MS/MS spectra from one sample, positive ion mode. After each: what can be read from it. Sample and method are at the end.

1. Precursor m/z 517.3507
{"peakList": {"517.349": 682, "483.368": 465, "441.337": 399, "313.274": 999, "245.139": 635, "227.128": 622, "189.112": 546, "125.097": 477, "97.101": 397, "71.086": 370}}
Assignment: Formula candidates: C31H49O6+ 0.19. Fragments with one fitting formula: 97.101 C7H13+, 71.086 C5H11+. Retention time: 504 s.

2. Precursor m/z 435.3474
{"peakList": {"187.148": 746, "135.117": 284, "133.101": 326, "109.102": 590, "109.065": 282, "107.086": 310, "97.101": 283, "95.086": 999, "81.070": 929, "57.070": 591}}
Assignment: Best ion formula, uncertain: C27H47O4+. Retention time: 504 s.

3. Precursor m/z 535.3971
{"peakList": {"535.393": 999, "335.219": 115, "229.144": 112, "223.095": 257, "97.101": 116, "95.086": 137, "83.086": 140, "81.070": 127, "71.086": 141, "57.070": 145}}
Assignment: Fragments with one fitting formula: 95.086 C7H11+, 83.086 C6H11+, 81.070 C6H9+, 71.086 C5H11+, 57.070 C4H9+. Retention time: 507 s.

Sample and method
Acquired on: Q Exactive
Run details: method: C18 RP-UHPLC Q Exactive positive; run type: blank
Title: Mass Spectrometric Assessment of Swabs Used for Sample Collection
Keywords: Swab, metabolomics, GNPS, feces
Repository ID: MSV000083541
